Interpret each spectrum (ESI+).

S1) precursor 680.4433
81.071 7 C6H9+
87.045 16 C4H7O2+
89.060 100 C4H9O2+
99.081 19 C6H11O+
131.071 5 C6H11O3+
133.086 68 C6H13O3+
143.107 6 C8H15O2+
177.112 17 C8H17O4+
187.133 4 C10H19O3+
663.417 7 C30H63O15+ loss of NH3
Tentatively OCCOCCOCCOCCOCCOCCOCCCCOCCOCCOCCOCCOCCOCCOCCO or a related isomer (C30H62O15, [M+NH4]+). Class: Organooxygen compounds. Estimated probability 0.52. Observed at 3.6 min.
Candidates for C30H62O15 [M+NH4]+, with the chance of each: CCOCCOCCOCCOCCOCCOCCOCCOCCOCCOCCOCCOCCOCCOCCO: 30%; OCCOCCOCCOCCOCCOCCOCCCCOCCOCCOCCOCCOCCOCCOCCO: 17%; something else: 53%

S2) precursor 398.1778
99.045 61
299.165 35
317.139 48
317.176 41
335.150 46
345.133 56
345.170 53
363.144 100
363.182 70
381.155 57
By mass alone: 99.045 C5H7O2+. Formula: undetermined. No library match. Observed at 3.9 min.

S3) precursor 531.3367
81.071 15 C6H9+
87.045 19 C4H7O2+
89.060 100 C4H9O2+
99.081 39 C6H11O+
133.086 76 C6H13O3+
143.107 11 C8H15O2+
151.097 6 C6H15O4+
177.113 10 C8H17O4+
187.133 8 C10H19O3+
231.159 5
Likely formula C24H50O12 ([M+H]+, ion C24H51O12+). Class: Organooxygen compounds. Estimated probability 0.78. Observed at 3.5 min.
Candidates for C24H50O12 [M+H]+, with the chance of each: CCC(COCCOCCOCCO)(COCCOCCOCCO)COCCOCCOCCO: 12%; OCCOCCOCCOCCOCCOCCCCC(O)COCCOCCOCCOCCO (in silico): 5%; something else: 83%

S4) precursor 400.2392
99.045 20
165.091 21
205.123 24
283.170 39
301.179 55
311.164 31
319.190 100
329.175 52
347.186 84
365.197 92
By mass alone: 99.045 C5H7O2+. Formula: undetermined. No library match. Observed at 3.9 min.

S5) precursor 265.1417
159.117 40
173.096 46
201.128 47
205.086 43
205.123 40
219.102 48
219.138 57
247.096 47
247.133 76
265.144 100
Precursor loses H2O to 247.133, CH2O2 to 219.138. By mass alone: 159.117 C12H15+. Formula: undetermined. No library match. Observed at 3.6 min.

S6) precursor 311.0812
92.050 13 C6H6N+ (*c1ccc(N)cc1)
108.045 31 C6H6NO+
156.012 59 C6H6NO2S+ (*S(=O)(=O)c1ccc(N)cc1)
156.077 61 C6H10N3O2+ (*Nc1cc(OC)nc(OC)n1)
159.117 12
205.122 13 C11H15N3O+•
233.117 20 C12H15N3O2+•
245.103 18 C12H13N4O2+ loss of H2O2S
293.139 18
311.081 100 precursor
Likely Sulfadimethoxine, COc1cc(NS(=O)(=O)c2ccc(N)cc2)nc(OC)n1 (C12H14N4O4S, [M+H]+). Class: Benzene and substituted derivatives. Estimated probability 0.76. Observed at 4.1 min.
Candidates for C12H14N4O4S [M+H]+, with the chance of each: Sulfadimethoxine, COc1cc(NS(=O)(=O)c2ccc(N)cc2)nc(OC)n1: 76%; sulphamoprine, COc1cc(OC)nc(NS(=O)(=O)c2ccc(N)cc2)n1: 10%; Sulfadoxine, COc1ncnc(NS(=O)(=O)c2ccc(N)cc2)c1OC: 9%; something else: 5%

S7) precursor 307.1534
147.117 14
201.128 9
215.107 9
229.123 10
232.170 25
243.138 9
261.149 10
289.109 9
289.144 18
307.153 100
Precursor loses H2O to 289.144, CH2O2 to 261.149, CH2O2 + H2O to 243.138. By mass alone: 147.117 C11H15+. Formula: undetermined. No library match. Observed at 3.9 min.

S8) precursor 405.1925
95.050 14 C6H7O+
109.065 15 C7H9O+
161.096 15 C11H13O+
173.096 16
281.154 13 C19H21O2+
341.176 21 C21H25O4+ loss of CH2O2 + H2O
359.187 15 C21H27O5+ loss of CH2O2
369.171 16 C22H25O5+ loss of 2 H2O
387.182 31 C22H27O6+ loss of H2O
405.195 100 precursor
Ion formula probably C22H29O7+. Estimated probability 0.83. Observed at 4.0 min.

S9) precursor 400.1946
301.180 56
305.139 50 C17H21O5+ loss of C2H9NO3
319.154 56 C18H23O5+ loss of CH7NO3
319.191 52
329.176 75
337.165 58 C18H25O6+ loss of CH5NO2
347.149 64 C19H23O6+ loss of 2 H2O + NH3
347.186 88
365.159 99 C19H25O7+ loss of H2O + NH3
365.197 100
Likely formula C19H26O8 ([M+NH4]+, ion C19H30NO8+). This scan alone may not settle the call. Estimated probability 0.84. Observed at 4.0 min.

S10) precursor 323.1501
203.107 34 C13H15O2+
217.087 32 C13H13O3+
217.122 39
245.117 34 C15H17O3+ loss of C2H6O3
259.133 35 C16H19O3+ loss of CH2O2 + H2O
263.128 39 C15H19O4+ loss of C2H4O2
287.128 34 C17H19O4+ loss of 2 H2O
305.102 33
305.139 68 C17H21O5+ loss of H2O
323.150 100 precursor
Likely formula C17H22O6 ([M+H]+, ion C17H23O6+). Estimated probability 0.84. Observed at 3.5 min.

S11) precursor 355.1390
161.096 84 C11H13O+
189.092 95 C12H13O2+
202.123 99
231.102 86 C14H15O3+
244.133 100
277.108 79 C15H17O5+ loss of C2H6O3
291.124 96 C16H19O5+ loss of CH2O2 + H2O
319.118 71 C17H19O6+ loss of 2 H2O
337.127 73
355.135 80
Likely formula C17H22O8 ([M+H]+, ion C17H23O8+). Estimated probability 0.82. Observed at 3.5 min.
Candidates for C17H22O8 [M+H]+, with the chance of each: CC(=O)OCC1=C2C(=CC3(C)CCC(O)(O3)C(C)(O)CC2O)OC1=O: 21%; something else: 79%

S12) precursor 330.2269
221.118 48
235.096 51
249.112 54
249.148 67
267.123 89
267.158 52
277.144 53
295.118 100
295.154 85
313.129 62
Composition C17H32NO5+; not identified further. This scan alone may not settle the call. Some main peaks are unassigned, so the spectrum may be mixed. Observed at 3.9 min.

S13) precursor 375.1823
119.086 16 C9H11+
145.102 18 C11H13+
283.133 19 C18H19O3+ loss of C3H8O3
297.149 18 C19H21O3+ loss of C2H6O3
311.164 22 C20H23O3+ loss of CH2O2 + H2O
315.160 20 C19H23O4+ loss of C2H4O2
329.175 30 C20H25O4+ loss of CH2O2
357.133 30
357.170 46 C21H25O5+ loss of H2O
375.180 100 precursor
Likely formula C21H26O6 ([M+H]+, ion C21H27O6+). Estimated probability 0.81. Observed at 4.2 min.

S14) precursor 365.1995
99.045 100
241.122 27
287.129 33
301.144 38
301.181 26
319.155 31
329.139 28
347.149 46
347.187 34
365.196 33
By mass alone: 99.045 C5H7O2+. Formula: undetermined. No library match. Observed at 3.9 min.

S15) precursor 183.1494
81.071 14 C6H9+
83.050 8 C5H7O+
85.065 11 C5H9O+ loss of C5H10N2
95.086 16 C7H11+ loss of C3H8N2O
100.076 67 C5H10NO+ loss of C5H9N
107.086 7 C8H11+ loss of C2H8N2O
113.964 7
123.081 14 C8H11O+ loss of C2H8N2
156.139 100 C9H18NO+ loss of HCN
183.150 15 precursor
Likely formula C10H18N2O ([M+H]+, ion C10H19N2O+). Estimated probability 0.89. Observed at 4.0 min.

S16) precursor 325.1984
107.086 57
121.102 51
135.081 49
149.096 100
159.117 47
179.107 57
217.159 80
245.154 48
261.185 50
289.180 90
By mass alone: 159.117 C12H15+, 121.102 C9H13+, 107.086 C8H11+. Formula: undetermined. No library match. Observed at 3.8 min.

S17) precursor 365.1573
215.107 45 C14H15O2+
287.130 57 C17H19O4+ loss of C2H6O3
301.145 72 C18H21O4+ loss of CH2O2 + H2O
307.151 49
319.156 46 C18H23O5+ loss of CH2O2
329.140 61 C19H21O5+ loss of 2 H2O
347.114 52
347.151 80 C19H23O6+ loss of H2O
347.187 76
365.158 100 precursor
Likely formula C19H24O7 ([M+H]+, ion C19H25O7+). This scan alone may not settle the call. Estimated probability 0.71. Observed at 3.6 min.

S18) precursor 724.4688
81.071 8 C6H9+
87.045 18 C4H7O2+
89.060 100 C4H9O2+
99.081 17 C6H11O+
113.096 4 C7H13O+
131.071 5 C6H11O3+
133.086 68 C6H13O3+
143.107 8 C8H15O2+
177.112 15 C8H17O4+
187.133 5 C10H19O3+
Ion formula probably C32H70NO16+. Estimated probability 0.59. Observed at 3.7 min.
Candidates for C32H66O16 [M+NH4]+, with the chance of each: OCCOCCOCCOCCOCCOCCOCCOCCCCOCCOCCOCCOCCOCCOCCOCCO (in silico): 11%; CCOCCOCCOCCOCCOCCOCCOCCOCCOCCOCCOCCOCCOCCOCCOCCO: 4%; something else: 85%

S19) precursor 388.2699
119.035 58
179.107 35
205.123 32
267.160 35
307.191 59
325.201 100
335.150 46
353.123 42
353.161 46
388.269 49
Ion formula probably C20H38NO6+. This scan alone may not settle the call. Observed at 3.7 min.

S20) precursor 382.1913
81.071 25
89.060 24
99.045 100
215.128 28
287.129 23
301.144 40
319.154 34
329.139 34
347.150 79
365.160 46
By mass alone: 99.045 C5H7O2+, 89.060 C4H9O2+, 81.071 C6H9+. Often a marker: 89.060 (polyethylene glycol unit); isomers are possible. Formula: undetermined. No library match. Observed at 3.9 min.

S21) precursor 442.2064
99.045 100 C5H7O2+
151.076 33 C9H11O2+
165.091 47 C10H13O2+
179.071 38 C10H11O3+
211.096 39 C11H15O4+
347.150 33 C19H23O6+ loss of C2H9NO3
361.165 34 C20H25O6+ loss of CH7NO3
375.145 33 C20H23O7+ loss of CH9NO2
389.157 51
407.172 70 C21H27O8+ loss of H2O + NH3
Ion formula probably C21H32NO9+. Class: Prenol lipids. Estimated probability 0.83. Observed at 4.0 min.

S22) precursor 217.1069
83.050 18 C5H7O+
89.060 7 C4H9O2+
101.060 15 C5H9O2+
111.045 63 C6H7O2+
127.075 5 C7H11O2+ loss of C3H6O3
129.055 17 C6H9O3+ loss of C4H8O2
155.070 100 C8H11O3+ loss of C2H6O2
173.081 85 C8H13O4+ loss of C2H4O
199.097 8 C10H15O4+ loss of H2O
217.107 61 precursor
Tentatively Lactone G (AA-DEG), O=C1CCCCC(=O)OCCOCCO1 (C10H16O5, [M+H]+). Estimated probability 0.62. Observed at 3.5 min.
Candidates for C10H16O5 [M+H]+, with the chance of each: Lactone G (AA-DEG), O=C1CCCCC(=O)OCCOCCO1: 62%; something else: 38%

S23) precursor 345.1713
107.086 18 C8H11+
197.097 18 C14H13O+
239.107 16 C16H15O2+
239.144 20 C17H19O+
281.154 22 C19H21O2+ loss of CH2O2 + H2O
285.150 21 C18H21O3+ loss of C2H4O2
299.165 37 C19H23O3+ loss of CH2O2
327.123 27
327.160 51 C20H23O4+ loss of H2O
345.170 100 precursor
Ion formula probably C20H25O5+. Estimated probability 0.83. Observed at 4.2 min.

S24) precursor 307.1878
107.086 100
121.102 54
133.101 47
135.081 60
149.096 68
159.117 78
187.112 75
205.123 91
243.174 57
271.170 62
By mass alone: 121.102 C9H13+, 107.086 C8H11+. Ranked ion formulas (unconfirmed): C16H28NaO4+, score 0.09. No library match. Observed at 3.7 min.

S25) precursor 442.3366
89.061 13 C4H9O2+
99.045 31 C5H7O2+
99.081 7 C6H11O+
115.076 16 C6H11O2+
117.091 100 C6H13O2+
175.133 41 C9H19O3+
233.175 15 C12H25O4+
375.142 8
389.202 8
425.311 16 C21H45O8+ loss of NH3
Tentatively PPG (7), CC(O)COC(C)COC(C)COC(C)COC(C)COC(C)COC(C)CO or a related isomer (C21H44O8, [M+NH4]+). This scan alone may not settle the call. Estimated probability 0.52. Observed at 4.3 min.
Candidates for C21H44O8 [M+NH4]+, with the chance of each: PPG (7), CC(O)COC(C)COC(C)COC(C)COC(C)COC(C)COC(C)CO: 7%; OCCCOCCCOCCCOCCCOCCCOCCCOCCCO: 3%; something else: 90%

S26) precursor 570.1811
85.029 70 C4H5O2+
97.029 16 C5H5O2+
99.045 12 C5H7O2+
109.029 100 C6H5O2+
127.039 75 C6H7O3+
139.039 8 C7H7O3+
145.050 16 C6H9O4+
169.050 9 C8H9O4+
187.060 23 C8H11O5+
205.071 61 C8H13O6+
Likely formula C25H28O14 ([M+NH4]+, ion C25H32NO14+). Estimated probability 0.84. Observed at 4.1 min.

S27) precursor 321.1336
187.112 29 C13H15O+
243.066 31 C14H11O4+ loss of C3H10O2
243.102 36 C15H15O3+ loss of C2H6O3
243.139 29 C16H19O2+ loss of CH2O4
257.155 38
261.111 31
275.166 41
303.124 40 C17H19O5+ loss of H2O
303.161 74
321.134 100 precursor
Likely formula C17H20O6 ([M+H]+, ion C17H21O6+). Estimated probability 0.85. Observed at 4.2 min.

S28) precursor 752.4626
87.045 17 C4H7O2+
89.060 64 C4H9O2+
99.045 100 C5H7O2+
99.081 13 C6H11O+
103.040 11 C4H7O3+
117.055 25 C5H9O3+
133.086 56 C6H13O3+
143.107 7 C8H15O2+
161.081 7 C7H13O4+
177.112 14 C8H17O4+
Likely formula C33H66O17 ([M+NH4]+, ion C33H70NO17+). Estimated probability 0.87. Observed at 3.8 min.

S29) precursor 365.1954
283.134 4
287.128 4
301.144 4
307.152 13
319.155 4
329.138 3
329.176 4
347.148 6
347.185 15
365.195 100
Precursor loses 2 H2O to 329.176, C2H6O to 319.155. Formula: undetermined. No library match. Observed at 3.8 min.

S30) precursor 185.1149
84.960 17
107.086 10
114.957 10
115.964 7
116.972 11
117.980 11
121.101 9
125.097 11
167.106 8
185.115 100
Likely inorganic or metal-containing ion. This scan alone may not settle the call. Estimated probability 0.78. Observed at 3.6 min.

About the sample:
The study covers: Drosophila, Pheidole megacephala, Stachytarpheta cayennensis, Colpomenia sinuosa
MS platform: Q Exactive
Run details: extract: methanol (100%); method: C18 reverse phase, positive mode, Q Exactive; latitude and longitude as deposited: 21.59 N, 157.96 W; material: seawater dissolved organic matter
Project: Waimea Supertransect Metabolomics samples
